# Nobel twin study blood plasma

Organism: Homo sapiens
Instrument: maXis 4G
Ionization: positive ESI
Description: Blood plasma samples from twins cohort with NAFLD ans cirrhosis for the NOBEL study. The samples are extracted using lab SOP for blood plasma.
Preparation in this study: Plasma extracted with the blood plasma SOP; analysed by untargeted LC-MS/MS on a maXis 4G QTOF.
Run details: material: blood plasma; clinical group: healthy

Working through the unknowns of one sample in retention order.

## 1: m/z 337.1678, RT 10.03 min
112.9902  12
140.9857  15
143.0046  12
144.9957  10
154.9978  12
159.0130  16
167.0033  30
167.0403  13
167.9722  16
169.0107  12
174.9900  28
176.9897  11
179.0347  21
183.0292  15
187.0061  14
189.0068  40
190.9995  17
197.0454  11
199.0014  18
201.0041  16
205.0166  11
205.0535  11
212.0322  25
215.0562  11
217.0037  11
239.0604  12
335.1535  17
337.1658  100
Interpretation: Likely metal adduct ion. A better scan would help confirm this. (p = 0.85)

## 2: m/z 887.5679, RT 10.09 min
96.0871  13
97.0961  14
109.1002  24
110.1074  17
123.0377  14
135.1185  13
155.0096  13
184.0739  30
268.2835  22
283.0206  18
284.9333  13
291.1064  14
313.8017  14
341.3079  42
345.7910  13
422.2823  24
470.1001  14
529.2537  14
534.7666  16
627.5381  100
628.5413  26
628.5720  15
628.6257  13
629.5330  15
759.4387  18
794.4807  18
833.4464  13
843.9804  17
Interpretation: Best ion formula, uncertain: C47H84O13P+. A better scan would help confirm this.

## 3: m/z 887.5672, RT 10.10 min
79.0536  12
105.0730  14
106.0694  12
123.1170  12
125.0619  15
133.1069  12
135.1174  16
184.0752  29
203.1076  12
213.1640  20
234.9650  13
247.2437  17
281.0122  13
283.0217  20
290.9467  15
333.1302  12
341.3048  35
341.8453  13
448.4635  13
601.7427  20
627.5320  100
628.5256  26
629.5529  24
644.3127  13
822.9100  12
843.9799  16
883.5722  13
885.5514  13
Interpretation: Tentatively the lipid PI 38:4 (C47H83O13P, [M+H]+).

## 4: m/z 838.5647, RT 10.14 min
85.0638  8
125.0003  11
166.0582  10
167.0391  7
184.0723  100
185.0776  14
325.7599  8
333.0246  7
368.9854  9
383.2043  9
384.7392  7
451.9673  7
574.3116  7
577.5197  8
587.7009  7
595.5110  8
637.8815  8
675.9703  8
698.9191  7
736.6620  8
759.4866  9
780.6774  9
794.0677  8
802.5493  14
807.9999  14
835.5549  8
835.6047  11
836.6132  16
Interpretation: Likely formula C46H80NO10P ([M+H]+, ion C46H81NO10P+). A better scan would help confirm this. (p = 0.73).
Assigned peaks: m/z 85.0638 C5H9O+; m/z 125.0003 C2H6O4P+; m/z 184.0723 C5H15NO4P+; m/z 383.2043 C20H31O7+; m/z 574.3116 C28H49NO9P+; m/z 577.5197 C37H69O4+

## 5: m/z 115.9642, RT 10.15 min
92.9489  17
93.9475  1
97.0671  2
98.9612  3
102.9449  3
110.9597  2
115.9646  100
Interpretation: Likely inorganic or metal-containing ion. (p = 0.80)

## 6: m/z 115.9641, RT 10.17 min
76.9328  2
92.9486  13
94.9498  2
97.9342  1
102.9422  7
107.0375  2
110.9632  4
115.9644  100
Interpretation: Likely inorganic or metal-containing ion. (p = 0.80)

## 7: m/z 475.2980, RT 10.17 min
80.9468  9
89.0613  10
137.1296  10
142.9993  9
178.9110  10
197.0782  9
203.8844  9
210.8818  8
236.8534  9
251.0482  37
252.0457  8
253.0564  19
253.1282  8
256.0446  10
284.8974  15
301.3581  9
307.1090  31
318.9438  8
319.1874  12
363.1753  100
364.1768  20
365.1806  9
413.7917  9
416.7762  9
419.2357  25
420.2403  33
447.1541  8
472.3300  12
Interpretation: Best ion formula, uncertain: C28H44O4P+.

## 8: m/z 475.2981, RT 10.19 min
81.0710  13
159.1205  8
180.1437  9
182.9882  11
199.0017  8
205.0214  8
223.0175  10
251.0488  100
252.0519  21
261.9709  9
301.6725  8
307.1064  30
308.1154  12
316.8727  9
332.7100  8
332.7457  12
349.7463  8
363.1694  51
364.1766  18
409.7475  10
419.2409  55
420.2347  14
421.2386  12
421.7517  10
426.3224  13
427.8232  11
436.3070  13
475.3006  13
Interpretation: Best ion formula, uncertain: C28H44O4P+.

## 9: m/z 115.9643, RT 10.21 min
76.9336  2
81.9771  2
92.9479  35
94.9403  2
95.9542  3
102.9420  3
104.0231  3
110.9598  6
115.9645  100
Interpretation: Likely inorganic or metal-containing ion. (p = 0.80)

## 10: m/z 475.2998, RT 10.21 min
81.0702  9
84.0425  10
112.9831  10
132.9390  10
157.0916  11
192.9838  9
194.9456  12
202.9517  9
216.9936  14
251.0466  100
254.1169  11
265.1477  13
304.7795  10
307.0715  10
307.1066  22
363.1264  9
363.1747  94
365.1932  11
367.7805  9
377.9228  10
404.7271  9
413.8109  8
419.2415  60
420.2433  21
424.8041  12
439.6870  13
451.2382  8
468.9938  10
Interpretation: Best ion formula, uncertain: C28H44O4P+. A better scan would help confirm this.

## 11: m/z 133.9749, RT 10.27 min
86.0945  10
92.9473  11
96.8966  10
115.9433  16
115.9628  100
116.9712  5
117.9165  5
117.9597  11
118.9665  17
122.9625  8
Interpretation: Likely inorganic or metal-containing ion. (p = 0.80)

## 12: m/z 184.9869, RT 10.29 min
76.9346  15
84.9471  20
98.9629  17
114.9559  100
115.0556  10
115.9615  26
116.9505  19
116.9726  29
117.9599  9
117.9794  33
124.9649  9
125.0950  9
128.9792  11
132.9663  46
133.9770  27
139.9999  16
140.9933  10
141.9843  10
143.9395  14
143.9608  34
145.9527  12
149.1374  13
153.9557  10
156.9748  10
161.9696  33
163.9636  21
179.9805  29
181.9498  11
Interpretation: Likely inorganic or metal-containing ion. (p = 0.65)

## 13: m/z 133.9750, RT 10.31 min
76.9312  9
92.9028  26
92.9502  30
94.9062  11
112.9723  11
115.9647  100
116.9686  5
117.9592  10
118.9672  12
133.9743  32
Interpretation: Likely inorganic or metal-containing ion. (p = 0.80)

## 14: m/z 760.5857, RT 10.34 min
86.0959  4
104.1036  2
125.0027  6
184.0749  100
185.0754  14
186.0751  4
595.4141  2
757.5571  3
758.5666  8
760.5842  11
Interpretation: Likely formula C42H82NO8P ([M+H]+, ion C42H83NO8P+). (p = 0.93).
Assigned peaks: m/z 184.0749 C12H10NO+; m/z 760.5842 C42H83NO8P+ precursor

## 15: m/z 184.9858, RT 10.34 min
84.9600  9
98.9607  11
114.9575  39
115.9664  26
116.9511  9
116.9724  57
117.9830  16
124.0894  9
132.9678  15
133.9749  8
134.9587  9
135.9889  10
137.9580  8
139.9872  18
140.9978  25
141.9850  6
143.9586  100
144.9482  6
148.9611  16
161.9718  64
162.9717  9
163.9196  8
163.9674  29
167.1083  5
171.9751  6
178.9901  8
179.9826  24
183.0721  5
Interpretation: Likely inorganic or metal-containing ion. (p = 0.80)

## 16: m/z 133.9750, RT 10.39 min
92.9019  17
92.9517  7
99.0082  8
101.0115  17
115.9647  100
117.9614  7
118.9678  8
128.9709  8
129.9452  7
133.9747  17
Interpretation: Likely inorganic or metal-containing ion. (p = 0.80)

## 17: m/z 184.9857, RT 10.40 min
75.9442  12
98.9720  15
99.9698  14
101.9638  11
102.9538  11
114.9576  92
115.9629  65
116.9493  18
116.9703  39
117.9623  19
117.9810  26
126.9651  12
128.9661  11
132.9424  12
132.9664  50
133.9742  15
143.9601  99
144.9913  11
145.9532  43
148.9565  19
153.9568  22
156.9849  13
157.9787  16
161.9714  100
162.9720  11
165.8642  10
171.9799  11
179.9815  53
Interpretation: Likely inorganic or metal-containing ion. (p = 0.80)

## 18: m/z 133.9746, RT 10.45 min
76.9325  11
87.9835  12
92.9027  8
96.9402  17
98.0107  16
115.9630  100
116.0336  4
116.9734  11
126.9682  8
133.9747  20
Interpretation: Likely inorganic or metal-containing ion. (p = 0.65)

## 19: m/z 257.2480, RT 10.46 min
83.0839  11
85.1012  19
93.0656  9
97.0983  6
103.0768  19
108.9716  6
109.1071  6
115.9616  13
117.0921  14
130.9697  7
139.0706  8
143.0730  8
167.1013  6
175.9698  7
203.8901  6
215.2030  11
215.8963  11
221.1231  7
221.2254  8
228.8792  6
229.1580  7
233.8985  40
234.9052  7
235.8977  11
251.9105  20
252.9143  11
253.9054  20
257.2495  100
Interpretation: Formula: undetermined. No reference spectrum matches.
